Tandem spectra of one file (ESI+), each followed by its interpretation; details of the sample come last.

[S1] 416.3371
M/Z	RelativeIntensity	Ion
67.0546	12	C5H7+
71.0858	12	C5H11+
81.0700	13	C6H9+
83.0857	11	C6H11+
93.0699	9	C7H9+
95.0854	9	C7H11+
107.0856	11	C8H11+
109.1013	15	C8H13+
111.0442	9	C6H7O2+
121.1012	11	C9H13+
129.0549	20	C6H9O3+
130.0655	100	C9H8N+
135.1172	9	C10H15+
149.0964	12	C10H13O+
159.1169	13	C12H15+
289.1545	51
298.2741	24	C18H36NO2+
301.1545	12
Interpretation: Tentative composition C23H46NO5+. This scan alone may not settle the call. Elutes at 4.4 min.

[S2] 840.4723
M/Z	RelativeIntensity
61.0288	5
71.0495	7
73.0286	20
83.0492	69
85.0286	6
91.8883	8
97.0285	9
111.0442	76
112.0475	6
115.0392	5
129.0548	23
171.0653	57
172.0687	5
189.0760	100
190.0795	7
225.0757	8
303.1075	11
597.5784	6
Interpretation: Low-mass fragments fit 171.0653 C8H11O4+, 129.0548 C6H9O3+, 115.0392 C5H7O3+, 111.0442 C6H7O2+, 97.0285 C5H5O2+, 85.0286 C4H5O2+, 83.0492 C5H7O+, 73.0286 C3H5O2+, 71.0495 C4H7O+, 61.0288 C2H5O2+. Formula: undetermined. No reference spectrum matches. Elutes at 4.5 min.

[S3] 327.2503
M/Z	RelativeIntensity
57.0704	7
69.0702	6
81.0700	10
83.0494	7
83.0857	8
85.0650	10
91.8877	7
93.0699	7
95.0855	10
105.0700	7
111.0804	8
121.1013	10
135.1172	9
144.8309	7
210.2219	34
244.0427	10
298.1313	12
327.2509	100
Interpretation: Low-mass fragments fit 121.1013 C9H13+, 111.0804 C7H11O+, 105.0700 C8H9+, 95.0855 C7H11+, 93.0699 C7H9+, 85.0650 C5H9O+, 83.0857 C6H11+, 83.0494 C5H7O+, 81.0700 C6H9+, 69.0702 C5H9+, 57.0704 C4H9+. Formula: undetermined. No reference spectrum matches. Elutes at 4.2 min.

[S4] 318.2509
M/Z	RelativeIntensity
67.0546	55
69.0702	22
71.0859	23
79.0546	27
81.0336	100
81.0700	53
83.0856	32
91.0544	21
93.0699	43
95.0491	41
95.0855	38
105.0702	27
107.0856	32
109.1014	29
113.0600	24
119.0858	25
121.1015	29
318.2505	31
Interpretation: Composition C21H33O2+; not identified further. The selected precursor is its M+1 isotope peak. Elutes at 5.2 min.

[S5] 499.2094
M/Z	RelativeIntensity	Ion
57.0341	10	C3H5O+
59.0496	100	C3H7O+
67.0545	7	C5H7+
93.0701	6	C7H9+
95.0857	10	C7H11+
97.0650	7	C6H9O+
115.0757	24	C6H11O2+
117.0911	29	C6H13O2+
119.0860	7	C9H11+
126.0918	12
141.9447	6
149.0965	7	C10H13O+
149.1329	8	C11H17+
159.1167	8	C12H15+
161.1329	6	C12H17+
163.0754	7	C10H11O2+
194.1178	6
422.8928	6
Interpretation: Ion C26H36KO7+, likely [M+K]+ of C26H36O7; structure open. This ion alone may not settle the call. Elutes at 4.1 min.

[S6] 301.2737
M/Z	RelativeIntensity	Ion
57.0704	54	C4H9+
67.0546	23	C5H7+
69.0702	40	C5H9+
71.0858	36	C5H11+
81.0700	50	C6H9+
83.0857	25	C6H11+
85.1012	20	C6H13+
93.0699	28	C7H9+
95.0855	46	C7H11+
97.1012	31	C7H13+
107.0856	20	C8H11+
109.1014	29	C8H13+
121.1014	32	C9H13+
149.1327	46	C11H17+
165.0911	100
205.1227	74
247.2423	23	C18H31+
265.2530	24	C18H33O+
Interpretation: Ion C18H37O3+, likely [M+H]+ of C18H36O3; structure open. Elutes at 6.0 min.

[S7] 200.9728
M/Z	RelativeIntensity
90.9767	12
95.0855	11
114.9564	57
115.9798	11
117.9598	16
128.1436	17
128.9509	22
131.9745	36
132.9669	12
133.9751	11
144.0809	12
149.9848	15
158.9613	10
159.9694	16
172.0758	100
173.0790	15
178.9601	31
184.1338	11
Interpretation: Likely inorganic or metal-containing ion. Elutes at 8.3 min.

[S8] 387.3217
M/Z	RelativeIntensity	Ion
67.0546	9	C5H7+
70.0654	32	C4H8N+
81.0337	13	C5H5O+
81.0700	12	C6H9+
93.0700	8	C7H9+
95.0856	11	C7H11+
109.1013	6	C8H13+
115.0868	100	C5H11N2O+
116.0707	8	C5H10NO2+
119.0858	6	C9H11+
121.0650	10	C8H9O+
121.1014	7	C9H13+
131.0860	7	C10H11+
195.1385	24	C12H19O2+
217.1588	6
270.2428	31	C16H32NO2+
351.3016	6	C21H39N2O2+
369.3114	8	C21H41N2O3+
Interpretation: Tentatively 3-hydroxyhexadecanoyl ornithine, CCCCCCCCCCCCCC(O)CC(=O)NC(CCCN)C(=O)O or a related isomer (C21H42N2O4, [M+H]+). Elutes at 4.5 min.
Possible structures for C21H42N2O4 [M+H]+ (probability): 25% 3-hydroxyhexadecanoyl ornithine, CCCCCCCCCCCCCC(O)CC(=O)NC(CCCN)C(=O)O; 75% not listed

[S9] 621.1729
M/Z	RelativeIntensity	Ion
121.0287	14	C7H5O2+
137.0600	83	C8H9O2+
138.0635	7
161.0597	79	C10H9O2+
162.0630	9
162.1125	11
184.0499	32	C10H9NaO2+•
199.0759	20	C13H11O2+
231.0809	15	C17H11O+
259.0753	19	C18H11O2+
260.0821	13
263.1066	15	C18H15O2+
276.0786	9
291.1015	100	C19H15O3+
292.1057	21
323.1278	48	C20H19O4+
324.1310	11
345.1098	49	C20H18NaO4+
Interpretation: [M+Na]+ of C34H30O10, probably Quiquesetinerviusin a, COc1cc(C2Oc3c(OC)cc(C=CCOC(=O)c4ccc(O)cc4)cc3C2COC(=O)c2ccc(O)cc2)ccc1O. This ion alone may not settle the call. Elutes at 4.8 min.

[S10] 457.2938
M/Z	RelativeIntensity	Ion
67.0546	7	C5H7+
81.0700	23	C6H9+
95.0855	20	C7H11+
107.0857	12	C8H11+
109.1013	18	C8H13+
115.0369	24	C3H8NaO3+
119.0857	10	C9H11+
121.1014	15	C9H13+
123.1170	11	C9H15+
132.1026	8
133.1013	8	C10H13+
137.0462	89
149.0962	35	C10H13O+
149.1323	8	C11H17+
161.1321	7	C12H17+
165.0912	95	C10H13O2+
205.1225	11	C13H17O2+
457.2917	100	C26H42NaO5+ (precursor)
Interpretation: Tentative composition C26H42NaO5+. This scan alone may not settle the call. Elutes at 6.0 min.

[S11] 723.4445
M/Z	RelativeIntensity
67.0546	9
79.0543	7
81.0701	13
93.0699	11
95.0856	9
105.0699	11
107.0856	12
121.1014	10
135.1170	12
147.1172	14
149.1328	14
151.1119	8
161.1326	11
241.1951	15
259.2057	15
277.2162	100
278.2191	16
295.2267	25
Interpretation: Low-mass fragments fit 161.1326 C12H17+, 151.1119 C10H15O+, 149.1328 C11H17+, 147.1172 C11H15+, 135.1170 C10H15+, 121.1014 C9H13+, 107.0856 C8H11+, 105.0699 C8H9+, 95.0856 C7H11+, 93.0699 C7H9+, 81.0701 C6H9+, 79.0543 C6H7+, 67.0546 C5H7+. Candidate ion formulas, none certain: C41H64NaO9+, score 0.26; C43H63O9+, score 0.13. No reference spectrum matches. Elutes at 4.5 min.

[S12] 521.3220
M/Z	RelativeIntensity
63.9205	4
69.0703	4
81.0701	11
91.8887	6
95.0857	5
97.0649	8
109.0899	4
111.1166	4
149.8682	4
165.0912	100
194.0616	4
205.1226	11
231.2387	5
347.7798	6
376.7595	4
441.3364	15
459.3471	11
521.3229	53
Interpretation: Low-mass fragments fit 97.0649 C6H9O+, 95.0857 C7H11+, 81.0701 C6H9+. Candidate ion formulas, none certain: C28H45N2O7+, score 0.29. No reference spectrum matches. Elutes at 6.7 min.

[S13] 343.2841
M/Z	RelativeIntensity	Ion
62.9821	21
67.0546	64	C5H7+
69.0702	23	C5H9+
81.0700	100	C6H9+
83.0856	22	C6H11+
85.1013	69	C6H13+
95.0856	96	C7H11+
107.0856	25	C8H11+
109.1013	40	C8H13+
113.0962	59	C7H13O+
123.1171	23	C9H15+
133.1017	43	C10H13+
135.1172	26	C10H15+
137.1328	24	C10H17+
149.1328	46	C11H17+
243.2106	19	C18H27+
261.2214	25	C18H29O+
279.2317	85	C18H31O2+
Interpretation: A weak lead: FA 18:1;O2 ethyl ester, C20H38O4, [M+H]+. Elutes at 6.3 min.

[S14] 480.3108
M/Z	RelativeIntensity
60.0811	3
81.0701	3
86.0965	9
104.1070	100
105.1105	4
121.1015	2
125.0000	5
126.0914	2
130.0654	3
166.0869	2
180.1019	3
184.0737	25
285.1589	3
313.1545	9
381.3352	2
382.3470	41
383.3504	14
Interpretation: Low-mass fragments fit 104.1070 C5H14NO+, 86.0965 C5H12N+. Possible markers: 104.1070 (choline). Formula: undetermined. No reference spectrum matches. Elutes at 3.8 min.

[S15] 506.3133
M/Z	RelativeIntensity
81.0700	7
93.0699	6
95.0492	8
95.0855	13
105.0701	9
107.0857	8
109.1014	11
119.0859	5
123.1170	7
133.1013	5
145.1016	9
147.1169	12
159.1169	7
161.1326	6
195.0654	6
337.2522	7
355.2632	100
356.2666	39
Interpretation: Low-mass fragments fit 161.1326 C12H17+, 159.1169 C12H15+, 147.1169 C11H15+, 145.1016 C11H13+, 133.1013 C10H13+, 123.1170 C9H15+, 119.0859 C9H11+, 109.1014 C8H13+, 107.0857 C8H11+, 105.0701 C8H9+, 95.0855 C7H11+, 95.0492 C6H7O+, 93.0699 C7H9+, 81.0700 C6H9+. Formula: undetermined. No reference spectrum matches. Elutes at 3.9 min.

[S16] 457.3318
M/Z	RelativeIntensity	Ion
81.0700	23	C6H9+
90.9766	10
91.8882	21
93.0699	10	C7H9+
95.0857	17	C7H11+
97.0650	9	C6H9O+
105.0699	10	C8H9+
109.1015	21	C8H13+
121.1014	14	C9H13+
123.1173	14	C9H15+
149.0963	11	C10H13O+
165.0912	100	C10H13O2+
180.0660	13
184.8893	60
185.8892	12
203.1073	12	C13H15O2+
205.1226	21	C13H17O2+
252.8762	24
Interpretation: Ion C29H45O4+, likely [M+H]+ of C29H44O4; structure open. Class: Prenol lipids. Elutes at 6.4 min.
Possible structures for C29H44O4 [M+H]+ (probability): 14% CC(=CCCC(C)=CCCC1(C)CCc2c(C)c(O)c(C)c(C)c2O1)CCC=C(CO)CO; 13% CC(=CCCC1(C)CCc2c(C)c(O)c(C)c(C)c2O1)CCC=C(C)CCCC(C)C(=O)O (in silico); 73% not listed

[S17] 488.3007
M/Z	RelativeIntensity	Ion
81.0701	35	C6H9+
91.8887	19
95.0856	24	C7H11+
107.0855	16	C8H11+
109.1014	19	C8H13+
119.0858	10	C9H11+
121.1014	17	C9H13+
135.1170	26	C10H15+
147.1168	15	C11H15+
149.0966	11	C10H13O+
161.1323	17	C12H17+
165.0911	18	C10H13O2+
173.1327	11	C13H17+
175.1487	12	C13H19+
179.0708	11	C10H11O3+
203.1793	12	C15H23+
355.2628	11	C24H35O2+
357.2787	100	C24H37O2+
Interpretation: Tentative composition C28H42NO6+. Elutes at 4.3 min.
